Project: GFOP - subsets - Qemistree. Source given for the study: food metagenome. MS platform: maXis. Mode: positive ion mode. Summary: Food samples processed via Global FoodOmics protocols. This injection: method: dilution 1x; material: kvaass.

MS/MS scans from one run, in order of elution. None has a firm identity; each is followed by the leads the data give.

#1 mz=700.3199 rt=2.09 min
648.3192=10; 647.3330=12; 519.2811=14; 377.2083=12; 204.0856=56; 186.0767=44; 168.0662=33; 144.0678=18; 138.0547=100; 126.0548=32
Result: Low-mass fragments fit 138.0547 C7H8NO2+, 126.0548 C6H8NO2+. No formula scored well. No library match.

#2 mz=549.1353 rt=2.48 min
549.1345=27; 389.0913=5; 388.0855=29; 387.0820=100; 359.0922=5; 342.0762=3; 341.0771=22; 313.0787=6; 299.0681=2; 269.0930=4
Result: Ion C24H25N2O13+, likely [M+H]+ of C24H24N2O13; structure open.
Chance of each structure for C24H24N2O13 [M+H]+: Neobetanin, O=C(O)c1cc(C=CN2c3cc(O)c(OC4OC(CO)C(O)C(O)C4O)cc3CC2C(=O)O)cc(C(=O)O)n1: 0.42; none of these: 0.58
Annotated peaks: 341.0771 C17H13N2O6+; 387.0820 C18H15N2O8+ (C6H10O5 lost); 549.1345 C24H25N2O13+ (precursor)

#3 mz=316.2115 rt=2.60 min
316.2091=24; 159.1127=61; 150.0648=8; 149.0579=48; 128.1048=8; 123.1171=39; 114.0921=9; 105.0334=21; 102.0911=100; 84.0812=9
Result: Best ion formula, uncertain: C16H30NO5+. The call may need more than this one scan.
Annotated peaks: 84.0812 C5H10N+; 102.0911 C5H12NO+; 105.0334 C7H5O+; 123.1171 C9H15+ (C7H15NO5 lost); 316.2091 C16H30NO5+ (precursor)

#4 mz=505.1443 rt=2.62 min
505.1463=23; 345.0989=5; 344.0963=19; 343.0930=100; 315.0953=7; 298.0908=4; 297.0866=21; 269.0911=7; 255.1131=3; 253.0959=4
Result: Ion C23H25N2O11+, likely [M+H]+ of C23H24N2O11; structure open.

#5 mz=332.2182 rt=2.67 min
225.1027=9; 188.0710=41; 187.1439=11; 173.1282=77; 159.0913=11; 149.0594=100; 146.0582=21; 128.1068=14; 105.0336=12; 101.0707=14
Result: Ion C15H30N3O5+, likely [M+H]+ of C15H29N3O5; structure open. A better scan would help confirm this.
Chance of each structure for C15H29N3O5 [M+H]+: Thr-Val-Ile, CCC(C)C(NC(=O)C(NC(=O)C(N)C(C)O)C(C)C)C(=O)O: 0.08; Thr-Val-Leu, CC(C)CC(NC(=O)C(NC(=O)C(N)C(C)O)C(C)C)C(=O)O: 0.04; none of these: 0.88
Annotated peaks: 101.0707 C4H9N2O+; 105.0336 C7H5O+; 128.1068 C7H14NO+; 149.0594 C9H9O2+ (C6H21N3O3 lost); 159.0913 C10H11N2+ (C5H19NO5 lost); 173.1282 C8H17N2O2+ (C7H13NO3 lost); 187.1439 C9H19N2O2+ (C6H11NO3 lost)

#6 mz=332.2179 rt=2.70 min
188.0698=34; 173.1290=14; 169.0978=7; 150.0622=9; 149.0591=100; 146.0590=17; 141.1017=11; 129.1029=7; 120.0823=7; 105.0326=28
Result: Ion C15H30N3O5+, likely [M+H]+ of C15H29N3O5; structure open. A better scan would help confirm this.
Chance of each structure for C15H29N3O5 [M+H]+: Thr-Val-Ile, CCC(C)C(NC(=O)C(NC(=O)C(N)C(C)O)C(C)C)C(=O)O: 0.08; Thr-Val-Leu, CC(C)CC(NC(=O)C(NC(=O)C(N)C(C)O)C(C)C)C(=O)O: 0.04; none of these: 0.88
Annotated peaks: 105.0326 C7H5O+; 141.1017 C7H13N2O+ (C8H17NO4 lost); 146.0590 C9H8NO+ (C6H22N2O4 lost); 149.0591 C9H9O2+ (C6H21N3O3 lost)

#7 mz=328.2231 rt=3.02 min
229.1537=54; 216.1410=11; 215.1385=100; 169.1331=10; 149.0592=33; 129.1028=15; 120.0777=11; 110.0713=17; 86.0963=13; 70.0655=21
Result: [M+H]+ of C16H29N3O4; a weak lead is CCC(C)C(NC(=O)C1CCCN1C(=O)C(N)C(C)C)C(=O)O or something close to it.
Chance of each structure for C16H29N3O4 [M+H]+: CCC(C)C(NC(=O)C1CCCN1C(=O)C(N)C(C)C)C(=O)O: 0.32; Diprotin B, CC(C)CC(NC(=O)C1CCCN1C(=O)C(N)C(C)C)C(=O)O: 0.21; Ile-Pro-Val, CCC(C)C(N)C(=O)N1CCCC1C(=O)NC(C(=O)O)C(C)C: 0.04; none of these: 0.43
Annotated peaks: 70.0655 C4H8N+; 86.0963 C5H12N+; 110.0713 C5H8N3+; 149.0592 C9H9O2+ (C7H21N3O2 lost); 169.1331 C9H17N2O+ (C7H13NO3 lost); 215.1385 C10H19N2O3+ (C6H11NO lost); 229.1537 C11H21N2O3+ (C5H9NO lost)

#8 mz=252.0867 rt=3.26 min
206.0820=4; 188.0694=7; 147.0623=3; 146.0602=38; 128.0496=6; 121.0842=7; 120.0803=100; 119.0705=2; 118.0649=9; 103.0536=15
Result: Tentatively n-carboxyacetyl-d-phenylalanine, O=C(O)CC(=O)NC(Cc1ccccc1)C(=O)O (C12H13NO5, [M+H]+).
Chance of each structure for C12H13NO5 [M+H]+: n-carboxyacetyl-d-phenylalanine, O=C(O)CC(=O)NC(Cc1ccccc1)C(=O)O: 0.52; none of these: 0.48
Annotated peaks: 103.0536 C8H7+ (C4H7NO5 lost); 118.0649 C8H8N+ (C4H6O5 lost); 120.0803 C8H10N+ (C4H4O5 lost); 128.0496 C9H6N+ (C3H8O5 lost); 146.0602 C9H8NO+ (C3H6O4 lost); 188.0694 C11H10NO2+ (CH2O2 + H2O lost)

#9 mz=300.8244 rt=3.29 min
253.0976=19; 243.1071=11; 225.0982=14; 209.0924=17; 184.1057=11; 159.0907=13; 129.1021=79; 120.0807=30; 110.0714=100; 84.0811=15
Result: Low-mass fragments fit 84.0811 C5H10N+. No formula scored well. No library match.

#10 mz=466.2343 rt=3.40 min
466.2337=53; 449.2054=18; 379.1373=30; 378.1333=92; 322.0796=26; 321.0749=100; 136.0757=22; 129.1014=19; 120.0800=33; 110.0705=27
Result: Ion C26H32N3O5+, likely [M+H]+ of C26H31N3O5; structure open. A better scan would help confirm this.
Chance of each structure for C26H31N3O5 [M+H]+: COc1cc2ccc1Oc1cc(ccc1O)C=CC(=O)NCCCCNCCCNC(=O)C=C2: 0.15; COc1cc2ccc1C=CC(=O)NCCCCNCCCNC(=O)C=Cc1ccc(O)c(c1)O2: 0.13; none of these: 0.72
Annotated peaks: 110.0705 C5H8N3+; 120.0800 C8H10N+; 129.1014 C6H13N2O+; 136.0757 C8H10NO+; 321.0749 C19H13O5+ (C7H19N3 lost); 378.1333 C22H20NO5+ (C4H12N2 lost); 449.2054 C26H29N2O5+ (NH3 lost); 466.2337 C26H32N3O5+ (precursor)

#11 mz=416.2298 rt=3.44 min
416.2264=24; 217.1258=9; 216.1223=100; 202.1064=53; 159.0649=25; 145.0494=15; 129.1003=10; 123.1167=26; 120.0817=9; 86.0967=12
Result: Low-mass fragments fit 123.1167 C9H15+, 86.0967 C5H12N+. No formula scored well. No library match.

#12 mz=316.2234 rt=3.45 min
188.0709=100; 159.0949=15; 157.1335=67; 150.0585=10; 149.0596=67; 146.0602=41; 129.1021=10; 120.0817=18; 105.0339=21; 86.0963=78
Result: Best ion formula, uncertain: C15H30N3O4+.
Annotated peaks: 86.0963 C5H12N+; 105.0339 C7H5O+; 129.1021 C6H13N2O+ (C9H17NO3 lost); 146.0602 C9H8NO+ (C6H22N2O3 lost); 149.0596 C9H9O2+ (C6H21N3O2 lost); 157.1335 C8H17N2O+ (C7H13NO3 lost)

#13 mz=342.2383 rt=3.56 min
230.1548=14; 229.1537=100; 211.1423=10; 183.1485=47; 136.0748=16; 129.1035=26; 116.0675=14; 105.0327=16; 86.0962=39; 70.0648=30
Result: Ion C17H32N3O4+, likely [M+H]+ of C17H31N3O4; structure open. Class: Carboxylic acids and derivatives.
Chance of each structure for C17H31N3O4 [M+H]+: diprotin A, CCC(C)C(N)C(=O)N1CCCC1C(=O)NC(C(=O)O)C(C)CC: 0.13; Ile-Leu-Pro, CCC(C)C(N)C(=O)NC(CC(C)C)C(=O)N1CCCC1C(=O)O: 0.05; Ile-Ile-Pro, CCC(C)C(N)C(=O)NC(C(=O)N1CCCC1C(=O)O)C(C)CC: 0.04; none of these: 0.78
Annotated peaks: 70.0648 C4H8N+; 86.0962 C5H12N+; 105.0327 C7H5O+; 136.0748 C8H10NO+; 183.1485 C10H19N2O+ (C7H13NO3 lost); 229.1537 C11H21N2O3+ (C6H11NO lost)

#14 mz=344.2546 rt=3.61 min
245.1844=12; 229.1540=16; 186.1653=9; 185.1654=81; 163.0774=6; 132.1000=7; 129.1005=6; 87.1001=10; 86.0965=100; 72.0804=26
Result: Ion C17H34N3O4+, likely [M+H]+ of C17H33N3O4; structure open. A better scan would help confirm this.
Annotated peaks: 72.0804 C4H10N+; 86.0965 C5H12N+; 229.1540 C11H21N2O3+ (C6H13NO lost); 245.1844 C12H25N2O3+ (C5H9NO lost)

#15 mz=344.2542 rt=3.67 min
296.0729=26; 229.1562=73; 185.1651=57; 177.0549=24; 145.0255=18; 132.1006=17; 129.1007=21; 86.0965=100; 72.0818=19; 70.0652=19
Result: Best ion formula, uncertain: C17H34N3O4+.
Chance of each structure for C17H33N3O4 [M+H]+: Leu-Val-Leu, CC(C)CC(N)C(=O)NC(C(=O)NC(CC(C)C)C(=O)O)C(C)C: 0.05; Ile-Val-Leu, CCC(C)C(N)C(=O)NC(C(=O)NC(CC(C)C)C(=O)O)C(C)C: 0.04; Leu-Val-Ile, CCC(C)C(NC(=O)C(NC(=O)C(N)CC(C)C)C(C)C)C(=O)O: 0.04; Ile-Val-Ile, CCC(C)C(N)C(=O)NC(C(=O)NC(C(=O)O)C(C)CC)C(C)C: 0.04; none of these: 0.83
Annotated peaks: 70.0652 C4H8N+; 86.0965 C5H12N+; 132.1006 C6H14NO2+; 177.0549 C10H9O3+ (C7H25N3O lost); 185.1651 C10H21N2O+ (C7H13NO3 lost); 229.1562 C14H19N3+•

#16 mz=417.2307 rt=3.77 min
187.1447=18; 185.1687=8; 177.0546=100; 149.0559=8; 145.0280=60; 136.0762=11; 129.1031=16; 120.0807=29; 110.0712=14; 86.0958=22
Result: Low-mass fragments fit 120.0807 C8H10N+, 86.0958 C5H12N+. Possible markers: 120.0807 (phenylalanine immonium), 86.0958 (leucine or isoleucine immonium). No formula scored well. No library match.

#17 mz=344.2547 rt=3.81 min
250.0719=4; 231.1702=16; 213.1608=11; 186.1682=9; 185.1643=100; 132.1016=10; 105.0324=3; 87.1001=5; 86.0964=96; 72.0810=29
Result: [M+H]+ of C17H33N3O4; a weak lead is Val-Leu-Ile, CCC(C)C(NC(=O)C(CC(C)C)NC(=O)C(N)C(C)C)C(=O)O or something close to it.
Chance of each structure for C17H33N3O4 [M+H]+: Val-Ile-Ile, CCC(C)C(NC(=O)C(NC(=O)C(N)C(C)C)C(C)CC)C(=O)O: 0.06; Val-Ile-Leu, CCC(C)C(NC(=O)C(N)C(C)C)C(=O)NC(CC(C)C)C(=O)O: 0.04; Val-Leu-Ile, CCC(C)C(NC(=O)C(CC(C)C)NC(=O)C(N)C(C)C)C(=O)O: 0.03; none of these: 0.87
Annotated peaks: 72.0810 C4H10N+; 86.0964 C5H12N+; 132.1016 C6H14NO2+; 185.1643 C10H21N2O+ (C7H13NO3 lost); 231.1702 C11H23N2O3+ (C6H11NO lost)

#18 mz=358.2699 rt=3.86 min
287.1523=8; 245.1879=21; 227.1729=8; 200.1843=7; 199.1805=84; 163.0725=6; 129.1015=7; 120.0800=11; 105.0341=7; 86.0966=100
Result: Ion C18H36N3O4+, likely [M+H]+ of C18H35N3O4; structure open.
Chance of each structure for C18H35N3O4 [M+H]+: Leu-leu-leu, CC(C)CC(N)C(=O)NC(CC(C)C)C(=O)NC(CC(C)C)C(=O)O: 0.15; Ile-Ile-Ile, CCC(C)C(N)C(=O)NC(C(=O)NC(C(=O)O)C(C)CC)C(C)CC: 0.04; none of these: 0.81
Annotated peaks: 86.0966 C5H12N+; 105.0341 C7H5O+; 120.0800 C8H10N+; 129.1015 C6H13N2O+; 199.1805 C11H23N2O+ (C7H13NO3 lost); 245.1879 C15H23N3+•

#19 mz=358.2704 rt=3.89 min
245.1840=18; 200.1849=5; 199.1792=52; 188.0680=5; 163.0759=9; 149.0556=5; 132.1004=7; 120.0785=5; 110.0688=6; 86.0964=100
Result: Ion C18H36N3O4+, likely [M+H]+ of C18H35N3O4; structure open.
Chance of each structure for C18H35N3O4 [M+H]+: Leu-leu-leu, CC(C)CC(N)C(=O)NC(CC(C)C)C(=O)NC(CC(C)C)C(=O)O: 0.15; Ile-Ile-Ile, CCC(C)C(N)C(=O)NC(C(=O)NC(C(=O)O)C(C)CC)C(C)CC: 0.04; none of these: 0.81
Annotated peaks: 86.0964 C5H12N+; 149.0556 C4H9N2O4+; 199.1792 C11H23N2O+ (C7H13NO3 lost)

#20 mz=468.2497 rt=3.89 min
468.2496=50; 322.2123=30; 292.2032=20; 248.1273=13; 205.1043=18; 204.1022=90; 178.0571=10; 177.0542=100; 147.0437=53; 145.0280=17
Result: [M+H]+ of C26H33N3O5; a weak lead is COc1cc(C=CC(=O)NCCCCN(CCCN)C(=O)C=Cc2ccc(O)cc2)ccc1O or something close to it. Class: Cinnamic acids and derivatives.
Chance of each structure for C26H33N3O5 [M+H]+: COc1cc(C=CC(=O)NCCCCN(CCCN)C(=O)C=Cc2ccc(O)cc2)ccc1O: 0.12; COc1cc(C=CC(=O)NCCCCNCCCNC(=O)C=Cc2ccc(O)cc2)ccc1O: 0.11; COc1cc(C=CC(=O)N(CCCCN)CCCNC(=O)C=Cc2ccc(O)cc2)ccc1O: 0.10; COc1cc(C=CC(=O)NCCCNCCCCNC(=O)C=Cc2ccc(O)cc2)ccc1O: 0.05; none of these: 0.62
Annotated peaks: 145.0280 C9H5O2+; 147.0437 C9H7O2+; 177.0542 C10H9O3+; 204.1022 C12H14NO2+; 248.1273 C14H18NO3+; 292.2032 C18H28O3+•; 322.2123 C17H28N3O3+ (C9H6O2 lost); 468.2496 C26H34N3O5+ (precursor)

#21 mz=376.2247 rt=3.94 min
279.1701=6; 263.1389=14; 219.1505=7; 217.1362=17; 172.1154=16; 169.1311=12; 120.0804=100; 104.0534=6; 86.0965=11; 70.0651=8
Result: Low-mass fragments fit 120.0804 C8H10N+, 86.0965 C5H12N+, 70.0651 C4H8N+. Possible markers: 120.0804 (phenylalanine immonium). No formula scored well. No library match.

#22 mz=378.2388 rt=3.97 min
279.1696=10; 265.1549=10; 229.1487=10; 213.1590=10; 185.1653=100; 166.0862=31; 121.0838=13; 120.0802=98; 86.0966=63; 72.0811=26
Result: Composition C20H32N3O4+; not identified further. Class: Polypeptides.
Annotated peaks: 72.0811 C4H10N+; 86.0966 C5H12N+; 120.0802 C8H10N+; 166.0862 C9H12NO2+; 213.1590 C11H21N2O2+ (C9H11NO2 lost); 265.1549 C14H21N2O3+ (C6H11NO lost); 279.1696 C15H23N2O3+ (C5H9NO lost)

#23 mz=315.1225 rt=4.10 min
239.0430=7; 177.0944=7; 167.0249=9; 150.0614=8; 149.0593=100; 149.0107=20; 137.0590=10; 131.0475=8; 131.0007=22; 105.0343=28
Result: Tentatively Diethylene glycol dibenzoate, O=C(OCCOCCOC(=O)c1ccccc1)c1ccccc1 (C18H18O5, [M+H]+).
Chance of each structure for C18H18O5 [M+H]+: Diethylene glycol dibenzoate, O=C(OCCOCCOC(=O)c1ccccc1)c1ccccc1: 0.67; none of these: 0.33
Annotated peaks: 137.0590 C8H9O2+ (C10H10O3 lost); 149.0593 C9H9O2+ (C9H10O3 lost)

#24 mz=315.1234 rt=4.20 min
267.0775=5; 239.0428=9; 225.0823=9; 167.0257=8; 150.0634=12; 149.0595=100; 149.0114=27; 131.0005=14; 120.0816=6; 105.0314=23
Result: [M+H]+ of C18H18O5, probably Diethylene glycol dibenzoate, O=C(OCCOCCOC(=O)c1ccccc1)c1ccccc1. A better scan would help confirm this.
Chance of each structure for C18H18O5 [M+H]+: Diethylene glycol dibenzoate, O=C(OCCOCCOC(=O)c1ccccc1)c1ccccc1: 0.77; none of these: 0.23
Annotated peaks: 149.0595 C9H9O2+ (C9H10O3 lost)

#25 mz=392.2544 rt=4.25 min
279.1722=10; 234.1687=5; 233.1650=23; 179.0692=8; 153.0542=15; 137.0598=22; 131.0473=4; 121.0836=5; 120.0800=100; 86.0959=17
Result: [M+H]+ of C21H33N3O4; a weak lead is Phe-Ile-Leu, CCC(C)C(NC(=O)C(N)Cc1ccccc1)C(=O)NC(CC(C)C)C(=O)O or something close to it. Class: Polypeptides.
Annotated peaks: 86.0959 C5H12N+; 120.0800 C8H10N+; 137.0598 C8H9O2+; 153.0542 C8H9O3+; 179.0692 C10H11O3+; 233.1650 C14H21N2O+ (C7H13NO3 lost)

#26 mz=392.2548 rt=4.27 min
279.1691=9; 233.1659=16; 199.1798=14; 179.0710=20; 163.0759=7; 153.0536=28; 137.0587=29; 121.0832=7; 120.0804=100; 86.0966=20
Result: [M+H]+ of C21H33N3O4; a weak lead is Phe-Leu-Ile, CCC(C)C(NC(=O)C(CC(C)C)NC(=O)C(N)Cc1ccccc1)C(=O)O or something close to it. A better scan would help confirm this.
Annotated peaks: 86.0966 C5H12N+; 120.0804 C8H10N+; 137.0587 C8H9O2+; 153.0536 C8H9O3+; 199.1798 C11H23N2O+ (C10H11NO3 lost); 279.1691 C15H23N2O3+ (C6H11NO lost)

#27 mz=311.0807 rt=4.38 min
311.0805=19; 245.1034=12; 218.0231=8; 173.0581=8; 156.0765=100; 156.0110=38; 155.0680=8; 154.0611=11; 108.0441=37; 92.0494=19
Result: [M+H]+ of C12H14N4O4S, probably Sulfadimethoxine, COc1cc(NS(=O)(=O)c2ccc(N)cc2)nc(OC)n1.
Chance of each structure for C12H14N4O4S [M+H]+: Sulfadimethoxine, COc1cc(NS(=O)(=O)c2ccc(N)cc2)nc(OC)n1: 0.79; sulphamoprine, COc1cc(OC)nc(NS(=O)(=O)c2ccc(N)cc2)n1: 0.09; Sulfadoxine, COc1ncnc(NS(=O)(=O)c2ccc(N)cc2)c1OC: 0.05; none of these: 0.07
Annotated peaks: 92.0494 C6H6N+; 108.0441 C6H6NO+; 154.0611 C6H8N3O2+ (C6H7NO2S lost); 156.0110 C6H6NO2S+ (C6H9N3O2 lost); 156.0765 C6H10N3O2+ (C6H5NO2S lost); 218.0231 C6H8N3O4S+ (C6H7N lost); 245.1034 C12H13N4O2+ (H2O2S lost); 311.0805 C12H15N4O4S+ (precursor)

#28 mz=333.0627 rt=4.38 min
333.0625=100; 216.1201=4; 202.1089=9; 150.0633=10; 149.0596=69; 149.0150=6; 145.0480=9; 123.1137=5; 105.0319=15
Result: [M+Na]+ of C12H14N4O4S, probably Sulfadimethoxine, COc1cc(NS(=O)(=O)c2ccc(N)cc2)nc(OC)n1. Class: Benzene and substituted derivatives. This ion alone may not settle the call.
Annotated peaks: 105.0319 C5H3N3+•; 145.0480 C5H6N4Na+ (C7H8O4S lost); 149.0596 C9H9O2+ (C3H5N4NaO2S lost); 333.0625 C12H14N4NaO4S+ (precursor)

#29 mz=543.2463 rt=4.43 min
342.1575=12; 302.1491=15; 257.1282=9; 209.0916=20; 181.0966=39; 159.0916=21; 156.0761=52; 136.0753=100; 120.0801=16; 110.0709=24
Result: Low-mass fragments fit 159.0916 C10H11N2+, 156.0761 C6H10N3O2+, 136.0753 C8H10NO+, 120.0801 C8H10N+, 110.0709 C5H8N3+. Possible markers: 159.0916 (tryptophan immonium), 136.0753 (tyrosine immonium), 120.0801 (phenylalanine immonium). No formula scored well. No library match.

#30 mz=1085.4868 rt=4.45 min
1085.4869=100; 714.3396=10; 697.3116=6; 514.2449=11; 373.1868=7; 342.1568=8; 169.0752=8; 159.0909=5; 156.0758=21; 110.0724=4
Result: Low-mass fragments fit 159.0909 C10H11N2+, 156.0758 C6H10N3O2+. Possible markers: 159.0909 (tryptophan immonium). No formula scored well. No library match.

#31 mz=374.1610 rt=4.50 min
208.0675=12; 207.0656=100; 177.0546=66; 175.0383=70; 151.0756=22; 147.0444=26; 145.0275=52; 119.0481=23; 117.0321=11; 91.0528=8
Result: Composition C20H24NO6+; not identified further. Class: Cinnamic acids and derivatives. A better scan would help confirm this.
Annotated peaks: 119.0481 C8H7O+; 145.0275 C9H5O2+; 147.0444 C9H7O2+; 151.0756 C9H11O2+; 175.0383 C10H7O3+ (C10H17NO3 lost); 177.0546 C10H9O3+ (C10H15NO3 lost)

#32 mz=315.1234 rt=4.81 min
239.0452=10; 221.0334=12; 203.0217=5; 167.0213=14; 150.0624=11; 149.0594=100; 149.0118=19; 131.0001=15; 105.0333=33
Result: Tentatively Diethylene glycol dibenzoate, O=C(OCCOCCOC(=O)c1ccccc1)c1ccccc1 (C18H18O5, [M+H]+).
Chance of each structure for C18H18O5 [M+H]+: Diethylene glycol dibenzoate, O=C(OCCOCCOC(=O)c1ccccc1)c1ccccc1: 0.68; none of these: 0.32
Annotated peaks: 105.0333 C7H5O+; 149.0594 C9H9O2+ (C9H10O3 lost)

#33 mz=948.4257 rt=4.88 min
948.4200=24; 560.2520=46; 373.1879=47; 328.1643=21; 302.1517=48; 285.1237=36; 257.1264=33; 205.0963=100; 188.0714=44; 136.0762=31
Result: Best ion formula, uncertain: C49H58N9O11+.
Annotated peaks: 205.0963 C11H13N2O2+; 285.1237 C16H17N2O3+; 328.1643 C18H22N3O3+; 373.1879 C20H21N8+; 948.4200 C49H58N9O11+ (precursor)

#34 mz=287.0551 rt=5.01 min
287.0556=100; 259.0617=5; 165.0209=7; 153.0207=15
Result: Composition C15H11O6+; not identified further.
